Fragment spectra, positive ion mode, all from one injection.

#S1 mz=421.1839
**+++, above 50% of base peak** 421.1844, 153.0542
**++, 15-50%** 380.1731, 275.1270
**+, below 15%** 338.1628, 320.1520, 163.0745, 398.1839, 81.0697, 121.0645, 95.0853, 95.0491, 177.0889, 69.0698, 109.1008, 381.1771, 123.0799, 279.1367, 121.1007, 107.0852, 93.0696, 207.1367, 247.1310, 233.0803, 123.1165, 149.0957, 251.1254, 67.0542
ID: Ion C22H29O8+, likely [M+H]+ of C22H28O8; structure open. A better scan would help confirm this. It comes off at 5.1 min.
Assigned peaks: m/z 421.1844 C22H29O8+ (precursor) | m/z 279.1367 C19H19O2+ (loss of C3H10O6) | m/z 275.1270 C16H19O4+ (loss of C6H10O4) | m/z 233.0803 C13H13O4+ (loss of C9H16O4) | m/z 207.1367 C13H19O2+ | m/z 163.0745 C10H11O2+ | m/z 153.0542 C8H9O3+ | m/z 149.0957 C10H13O+ | m/z 123.0799 C8H11O+ | m/z 121.0645 C8H9O+ | m/z 109.1008 C8H13+ | m/z 107.0852 C8H11+ | m/z 95.0853 C7H11+ | m/z 95.0491 C6H7O+ | m/z 93.0696 C7H9+ | m/z 81.0697 C6H9+ | m/z 69.0698 C5H9+ | m/z 67.0542 C5H7+
Possible structures for C22H28O8 [M+H]+ (probability): Emerone A, Cc1oc(=O)c2c(c1C)OC1(C)C(O)C(=O)C3(O)C(C)(C)C(=O)CC3(O)C(C)C1C2, p=0.13 | Aspertetranone C, Cc1oc(=O)c2c(c1C)OC1(C)C(C2)C(C)C2(O)CC(=O)C(C)(C)C(=O)C2(O)C1O, p=0.07 | none of these, p=0.80

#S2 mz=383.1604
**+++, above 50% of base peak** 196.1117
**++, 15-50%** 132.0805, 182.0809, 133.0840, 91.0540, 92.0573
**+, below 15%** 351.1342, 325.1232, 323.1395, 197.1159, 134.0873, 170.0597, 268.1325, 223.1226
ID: Precursor loses CH4O to 351.1342, C2H4O2 to 323.1395. By mass alone: 132.0805 C9H10N+, 91.0540 C7H7+. It comes off at 5.2 min.

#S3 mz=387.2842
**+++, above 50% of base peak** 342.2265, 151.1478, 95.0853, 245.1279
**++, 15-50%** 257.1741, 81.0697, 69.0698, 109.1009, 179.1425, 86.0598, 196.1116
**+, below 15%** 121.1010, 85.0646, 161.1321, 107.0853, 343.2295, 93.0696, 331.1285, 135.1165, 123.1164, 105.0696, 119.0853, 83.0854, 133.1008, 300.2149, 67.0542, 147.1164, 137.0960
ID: Precursor loses C2H7N to 342.2265. By mass alone: 161.1321 C12H17+, 151.1478 C11H19+, 147.1164 C11H15+, 137.0960 C9H13O+, 135.1165 C10H15+, 133.1008 C10H13+, 119.0853 C9H11+, 109.1009 C8H13+, 107.0853 C8H11+, 105.0696 C8H9+, 95.0853 C7H11+, 93.0696 C7H9+, 86.0598 C4H8NO+, 85.0646 C5H9O+, 83.0854 C6H11+, 81.0697 C6H9+, 69.0698 C5H9+, 67.0542 C5H7+. Formula candidates: C20H39N2O5+ (86% of fragment height). It comes off at 5.1 min.

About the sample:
Source: Alternaria
Mass spectrometer: Q Exactive
Run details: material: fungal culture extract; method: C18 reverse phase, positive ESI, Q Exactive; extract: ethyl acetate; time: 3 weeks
Dataset: Chemical and Genetic Fungal Diversity
Tags: LCMS, ALTERNARIA
MassIVE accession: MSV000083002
